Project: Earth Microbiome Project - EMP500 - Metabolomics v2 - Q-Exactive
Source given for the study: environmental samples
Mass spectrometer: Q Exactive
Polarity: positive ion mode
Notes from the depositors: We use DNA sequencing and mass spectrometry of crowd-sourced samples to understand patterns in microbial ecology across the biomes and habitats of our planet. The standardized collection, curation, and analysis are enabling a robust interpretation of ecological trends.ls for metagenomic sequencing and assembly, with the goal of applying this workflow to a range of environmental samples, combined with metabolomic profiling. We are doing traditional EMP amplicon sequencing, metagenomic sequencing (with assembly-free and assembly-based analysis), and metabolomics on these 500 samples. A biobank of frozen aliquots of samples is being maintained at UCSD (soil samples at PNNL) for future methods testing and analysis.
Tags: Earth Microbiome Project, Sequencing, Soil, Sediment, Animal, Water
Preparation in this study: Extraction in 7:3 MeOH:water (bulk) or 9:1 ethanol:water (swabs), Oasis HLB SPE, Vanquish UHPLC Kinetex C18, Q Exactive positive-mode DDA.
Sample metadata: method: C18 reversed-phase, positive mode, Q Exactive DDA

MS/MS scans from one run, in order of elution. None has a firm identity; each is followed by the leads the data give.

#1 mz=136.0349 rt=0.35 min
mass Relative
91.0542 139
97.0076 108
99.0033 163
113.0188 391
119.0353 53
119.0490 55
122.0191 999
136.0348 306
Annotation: Fragments with one fitting formula: 91.0542 C7H7+.

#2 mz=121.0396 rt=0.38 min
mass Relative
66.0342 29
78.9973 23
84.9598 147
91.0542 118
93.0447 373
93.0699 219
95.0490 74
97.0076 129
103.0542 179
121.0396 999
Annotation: Ion formula C6H5N2O+; adduct and structure open.

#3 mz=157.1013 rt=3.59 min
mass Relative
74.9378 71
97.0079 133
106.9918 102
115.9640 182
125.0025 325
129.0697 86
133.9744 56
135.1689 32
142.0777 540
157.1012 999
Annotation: Ion formula C12H13+; adduct and structure open. This scan alone may not settle the call.

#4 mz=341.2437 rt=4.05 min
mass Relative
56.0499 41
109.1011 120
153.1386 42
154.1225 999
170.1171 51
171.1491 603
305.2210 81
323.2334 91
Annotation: Ion C18H33N2O4+, likely [M+H]+ of C18H32N2O4; structure open.
Peaks: m/z 323.2334 C18H31N2O3+ (loss of H2O); m/z 171.1491 C9H19N2O+ (loss of C9H14O3); m/z 170.1171 C9H16NO2+ (loss of C9H17NO2); m/z 154.1225 C9H16NO+ (loss of C9H17NO3); m/z 153.1386 C9H17N2+ (loss of C9H16O4); m/z 109.1011 C8H13+; m/z 56.0499 C3H6N+

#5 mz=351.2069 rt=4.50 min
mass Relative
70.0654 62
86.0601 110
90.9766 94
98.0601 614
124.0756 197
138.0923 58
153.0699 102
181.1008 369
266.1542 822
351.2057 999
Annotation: Tentative composition C22H27N2O2+.
Peaks: m/z 351.2057 C22H27N2O2+ (precursor); m/z 266.1542 C18H20NO+ (loss of C4H7NO); m/z 181.1008 C14H13+ (loss of C8H14N2O2); m/z 153.0699 C12H9+ (loss of C10H18N2O2); m/z 138.0923 C8H12NO+; m/z 124.0756 C7H10NO+; m/z 98.0601 C5H8NO+; m/z 86.0601 C4H8NO+; m/z 70.0654 C4H8N+

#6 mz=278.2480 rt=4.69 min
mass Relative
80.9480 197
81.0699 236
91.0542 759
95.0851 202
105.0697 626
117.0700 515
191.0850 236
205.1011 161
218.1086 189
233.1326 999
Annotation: Ion formula C18H32NO+; adduct and structure open. This scan alone may not settle the call.
Peaks: m/z 117.0700 C9H9+ (loss of C9H23NO); m/z 105.0697 C8H9+ (loss of C10H23NO); m/z 95.0851 C7H11+ (loss of C11H21NO); m/z 91.0542 C7H7+ (loss of C11H25NO); m/z 81.0699 C6H9+ (loss of C12H23NO)

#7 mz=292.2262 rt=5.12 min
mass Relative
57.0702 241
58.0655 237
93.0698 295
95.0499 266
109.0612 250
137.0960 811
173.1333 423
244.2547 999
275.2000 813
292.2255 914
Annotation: Tentative composition C18H30NO2+. This scan alone may not settle the call.
Peaks: m/z 292.2255 C18H30NO2+ (precursor); m/z 275.2000 C18H27O2+ (loss of NH3); m/z 173.1333 C13H17+ (loss of C5H13NO2); m/z 137.0960 C9H13O+ (loss of C9H17NO); m/z 95.0499 C6H7O+ (loss of C12H23NO); m/z 93.0698 C7H9+ (loss of C11H21NO2); m/z 58.0655 C3H8N+; m/z 57.0702 C4H9+

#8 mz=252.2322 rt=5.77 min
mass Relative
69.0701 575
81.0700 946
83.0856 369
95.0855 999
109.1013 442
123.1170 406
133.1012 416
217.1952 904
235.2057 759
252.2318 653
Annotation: Tentatively the lipid FA 16:2 amide (C16H29NO, [M+H]+).
Peaks: m/z 252.2318 C16H30NO+ (precursor); m/z 235.2057 C16H27O+ (loss of NH3); m/z 217.1952 C16H25+ (loss of H2O + NH3); m/z 133.1012 C10H13+ (loss of C6H17NO); m/z 123.1170 C9H15+ (loss of C7H15NO); m/z 109.1013 C8H13+ (loss of C8H17NO); m/z 95.0855 C7H11+ (loss of C9H19NO); m/z 83.0856 C6H11+ (loss of C10H19NO); m/z 81.0700 C6H9+ (loss of C10H21NO); m/z 69.0701 C5H9+ (loss of C11H21NO)

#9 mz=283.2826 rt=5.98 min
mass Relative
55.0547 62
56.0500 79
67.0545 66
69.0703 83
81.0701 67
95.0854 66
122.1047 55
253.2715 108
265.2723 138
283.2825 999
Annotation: Tentative composition C18H36NO+. What was isolated is the M+1 isotope of that ion.

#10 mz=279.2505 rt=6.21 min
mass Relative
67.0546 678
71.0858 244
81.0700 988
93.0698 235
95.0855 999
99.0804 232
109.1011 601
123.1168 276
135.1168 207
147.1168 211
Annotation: Fragments with one fitting formula: 71.0858 C5H11+, 67.0546 C5H7+.

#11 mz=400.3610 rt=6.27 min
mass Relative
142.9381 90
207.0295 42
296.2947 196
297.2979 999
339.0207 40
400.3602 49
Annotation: Ion formula C23H47N2O3+; adduct and structure open. What was isolated is the M+1 isotope of that ion.

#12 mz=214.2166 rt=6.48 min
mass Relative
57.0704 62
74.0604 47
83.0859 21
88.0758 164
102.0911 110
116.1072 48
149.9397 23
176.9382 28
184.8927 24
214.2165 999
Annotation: [M+H]+ of C13H27NO; a weak lead is Tridecanamide, CCCCCCCCCCCCC(N)=O or something close to it.
Candidates for C13H27NO [M+H]+, with the chance of each: Tridecanamide, CCCCCCCCCCCCC(N)=O 64%; none of these 36%
Peaks: m/z 214.2165 C13H28NO+ (precursor); m/z 116.1072 C6H14NO+ (loss of C7H14); m/z 102.0911 C5H12NO+ (loss of C8H16); m/z 88.0758 C4H10NO+ (loss of C9H18); m/z 83.0859 C6H11+ (loss of C7H17NO); m/z 74.0604 C3H8NO+ (loss of C10H20); m/z 57.0704 C4H9+ (loss of C9H19NO)

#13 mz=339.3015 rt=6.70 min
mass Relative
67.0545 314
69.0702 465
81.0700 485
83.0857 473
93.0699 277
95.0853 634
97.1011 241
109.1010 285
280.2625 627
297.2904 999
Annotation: Neutral losses: C2H2O to 297.2904. Fragments with one fitting formula: 109.1010 C8H13+, 97.1011 C7H13+, 95.0853 C7H11+, 93.0699 C7H9+, 83.0857 C6H11+, 81.0700 C6H9+, 69.0702 C5H9+, 67.0545 C5H7+.

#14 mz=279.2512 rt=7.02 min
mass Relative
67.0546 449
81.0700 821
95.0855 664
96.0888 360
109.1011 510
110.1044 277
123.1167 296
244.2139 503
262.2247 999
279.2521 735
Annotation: Tentative composition C18H32NO+. What was isolated is the M+1 isotope of that ion.

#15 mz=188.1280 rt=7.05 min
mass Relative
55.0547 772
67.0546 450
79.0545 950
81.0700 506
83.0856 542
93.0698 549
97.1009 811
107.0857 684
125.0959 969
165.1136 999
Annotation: Ion formula C9H18NO3+; adduct and structure open.
Candidates for C9H17NO3 [M+H]+, with the chance of each: 9-amino-9-oxononanoic acid, NC(=O)CCCCCCCC(=O)O 34%; none of these 66%
Peaks: m/z 125.0959 C8H13O+ (loss of CH5NO2); m/z 107.0857 C8H11+ (loss of CH7NO3); m/z 97.1009 C7H13+ (loss of C2H5NO3); m/z 93.0698 C7H9+ (loss of C2H9NO3); m/z 83.0856 C6H11+ (loss of C3H7NO3); m/z 81.0700 C6H9+ (loss of C3H9NO3); m/z 79.0545 C6H7+ (loss of C3H11NO3); m/z 67.0546 C5H7+ (loss of C4H11NO3); m/z 55.0547 C4H7+ (loss of C5H11NO3)

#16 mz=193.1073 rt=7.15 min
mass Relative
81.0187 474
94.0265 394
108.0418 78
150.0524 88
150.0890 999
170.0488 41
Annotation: Tentative formulas, best first: C8H17O5+ (81% of fragment height). If right, neutral C8H16O5, [M+H]+.

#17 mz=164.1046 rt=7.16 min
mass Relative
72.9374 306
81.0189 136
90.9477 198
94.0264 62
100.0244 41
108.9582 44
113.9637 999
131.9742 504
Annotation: Ion formula C8H15NNaO+; adduct and structure open. Another ion of the same compound would help confirm this. Much of the strong signal is not assigned to this ion.

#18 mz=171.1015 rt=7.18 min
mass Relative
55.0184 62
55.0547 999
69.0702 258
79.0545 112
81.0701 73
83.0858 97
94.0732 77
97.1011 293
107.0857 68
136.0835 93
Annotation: Ion C9H15O3+, likely [M+H]+ of C9H14O3; structure open.
Peaks: m/z 107.0857 C8H11+ (loss of CH2O2 + H2O); m/z 97.1011 C7H13+ (loss of C2H2O3); m/z 83.0858 C6H11+ (loss of C3H4O3); m/z 81.0701 C6H9+ (loss of C3H6O3); m/z 79.0545 C6H7+ (loss of C3H8O3); m/z 69.0702 C5H9+ (loss of C4H6O3); m/z 55.0547 C4H7+ (loss of C5H8O3); m/z 55.0184 C3H3O+ (loss of C6H12O2)

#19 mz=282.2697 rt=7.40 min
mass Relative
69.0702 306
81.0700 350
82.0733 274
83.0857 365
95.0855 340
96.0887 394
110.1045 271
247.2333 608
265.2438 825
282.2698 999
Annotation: Neutral losses: NH3 to 265.2438, H2O + NH3 to 247.2333. Fragments with one fitting formula: 81.0700 C6H9+, 69.0702 C5H9+.

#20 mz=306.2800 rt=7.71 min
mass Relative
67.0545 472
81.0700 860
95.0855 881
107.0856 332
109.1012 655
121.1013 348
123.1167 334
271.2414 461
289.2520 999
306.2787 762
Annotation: Tentatively the lipid FA 20:3 amide (C20H35NO, [M+H]+).
Peaks: m/z 306.2787 C20H36NO+ (precursor); m/z 289.2520 C20H33O+ (loss of NH3); m/z 271.2414 C20H31+ (loss of H2O + NH3); m/z 123.1167 C9H15+ (loss of C11H21NO); m/z 121.1013 C9H13+ (loss of C11H23NO); m/z 109.1012 C8H13+ (loss of C12H23NO); m/z 107.0856 C8H11+ (loss of C12H25NO); m/z 95.0855 C7H11+; m/z 81.0700 C6H9+; m/z 67.0545 C5H7+

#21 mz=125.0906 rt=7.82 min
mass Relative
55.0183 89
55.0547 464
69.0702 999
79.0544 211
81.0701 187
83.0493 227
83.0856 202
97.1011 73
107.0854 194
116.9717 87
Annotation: No confident match or formula.

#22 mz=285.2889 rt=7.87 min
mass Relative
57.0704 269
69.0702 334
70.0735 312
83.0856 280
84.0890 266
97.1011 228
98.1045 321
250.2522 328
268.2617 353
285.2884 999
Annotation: Neutral losses: NH3 to 268.2617, H2O + NH3 to 250.2522. Fragments with one fitting formula: 97.1011 C7H13+, 83.0856 C6H11+, 69.0702 C5H9+.

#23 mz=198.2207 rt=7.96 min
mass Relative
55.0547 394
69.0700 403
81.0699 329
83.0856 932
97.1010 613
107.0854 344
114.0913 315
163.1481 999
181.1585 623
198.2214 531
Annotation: Fragments with one fitting formula: 97.1010 C7H13+, 83.0856 C6H11+, 69.0700 C5H9+.

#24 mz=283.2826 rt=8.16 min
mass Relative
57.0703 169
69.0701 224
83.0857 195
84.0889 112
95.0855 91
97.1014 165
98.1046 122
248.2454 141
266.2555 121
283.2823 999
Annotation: Ion formula C18H36NO+; adduct and structure open. What was isolated is the M+1 isotope of that ion.

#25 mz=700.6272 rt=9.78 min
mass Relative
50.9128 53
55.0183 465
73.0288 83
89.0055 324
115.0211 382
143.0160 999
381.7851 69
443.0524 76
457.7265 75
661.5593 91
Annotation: Fragments with one fitting formula: 73.0288 C3H5O2+, 55.0183 C3H3O+. Tentative formulas, best first: C42H86NO4S+ (67% of fragment height).
